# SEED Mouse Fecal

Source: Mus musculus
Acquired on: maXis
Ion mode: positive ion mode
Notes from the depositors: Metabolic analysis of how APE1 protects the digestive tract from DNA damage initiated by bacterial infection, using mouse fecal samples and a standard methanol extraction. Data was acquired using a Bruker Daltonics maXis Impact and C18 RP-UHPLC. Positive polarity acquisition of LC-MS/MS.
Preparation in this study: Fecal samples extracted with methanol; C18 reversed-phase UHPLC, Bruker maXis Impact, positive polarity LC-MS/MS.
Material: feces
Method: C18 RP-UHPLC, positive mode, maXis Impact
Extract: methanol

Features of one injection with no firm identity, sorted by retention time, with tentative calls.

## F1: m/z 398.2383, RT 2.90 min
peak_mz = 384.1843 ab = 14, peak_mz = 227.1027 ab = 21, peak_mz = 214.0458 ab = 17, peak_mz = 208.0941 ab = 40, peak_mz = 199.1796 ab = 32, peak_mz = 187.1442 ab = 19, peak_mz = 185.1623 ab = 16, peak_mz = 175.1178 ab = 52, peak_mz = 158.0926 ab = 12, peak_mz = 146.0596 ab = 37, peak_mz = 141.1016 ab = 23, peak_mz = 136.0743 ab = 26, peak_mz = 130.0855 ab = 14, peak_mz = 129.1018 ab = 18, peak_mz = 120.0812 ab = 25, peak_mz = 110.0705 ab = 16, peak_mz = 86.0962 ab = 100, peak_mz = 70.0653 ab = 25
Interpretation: Fragments with one fitting formula: 141.1016 C7H13N2O+, 130.0855 C6H12NO2+, 129.1018 C6H13N2O+, 110.0705 C5H8N3+, 86.0962 C5H12N+, 70.0653 C4H8N+. Possible markers: 110.0705 (histidine immonium), 86.0962 (leucine or isoleucine immonium), 70.0653 (proline immonium).

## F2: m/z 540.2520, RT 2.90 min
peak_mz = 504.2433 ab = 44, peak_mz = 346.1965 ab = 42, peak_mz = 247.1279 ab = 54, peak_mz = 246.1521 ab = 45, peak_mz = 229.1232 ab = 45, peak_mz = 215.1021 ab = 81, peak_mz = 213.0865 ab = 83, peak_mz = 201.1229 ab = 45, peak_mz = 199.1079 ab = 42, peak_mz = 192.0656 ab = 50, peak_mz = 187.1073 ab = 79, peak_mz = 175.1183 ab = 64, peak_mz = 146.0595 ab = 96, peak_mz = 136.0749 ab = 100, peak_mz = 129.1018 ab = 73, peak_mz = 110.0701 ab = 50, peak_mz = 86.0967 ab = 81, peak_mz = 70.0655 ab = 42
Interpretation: Fragments with one fitting formula: 136.0749 C8H10NO+, 129.1018 C6H13N2O+, 110.0701 C5H8N3+, 86.0967 C5H12N+, 70.0655 C4H8N+. Possible markers: 136.0749 (tyrosine immonium), 110.0701 (histidine immonium), 86.0967 (leucine or isoleucine immonium).

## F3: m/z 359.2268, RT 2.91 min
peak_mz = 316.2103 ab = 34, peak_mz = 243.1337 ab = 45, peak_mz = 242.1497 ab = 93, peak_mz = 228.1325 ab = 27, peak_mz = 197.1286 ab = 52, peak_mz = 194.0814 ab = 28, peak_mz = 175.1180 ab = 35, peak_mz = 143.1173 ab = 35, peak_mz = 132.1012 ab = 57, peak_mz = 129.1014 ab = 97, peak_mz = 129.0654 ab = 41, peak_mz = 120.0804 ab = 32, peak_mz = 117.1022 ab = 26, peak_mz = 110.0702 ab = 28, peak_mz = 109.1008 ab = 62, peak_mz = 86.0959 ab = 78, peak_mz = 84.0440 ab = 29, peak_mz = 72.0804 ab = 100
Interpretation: Ion C16H31N4O5+, likely [M+H]+ of C16H30N4O5; structure open. A better scan would help confirm this.
Peak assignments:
243.1337: C11H19N2O4+
228.1325: C10H18N3O3+
175.1180: C6H15N4O2+
143.1173: C7H15N2O+
132.1012: C6H14NO2+
129.1014: C6H13N2O+
129.0654: C5H9N2O2+
120.0804: C8H10N+
117.1022: C5H13N2O+
110.0702: C5H8N3+
109.1008: C8H13+
86.0959: C5H12N+
84.0440: C4H6NO+
72.0804: C4H10N+
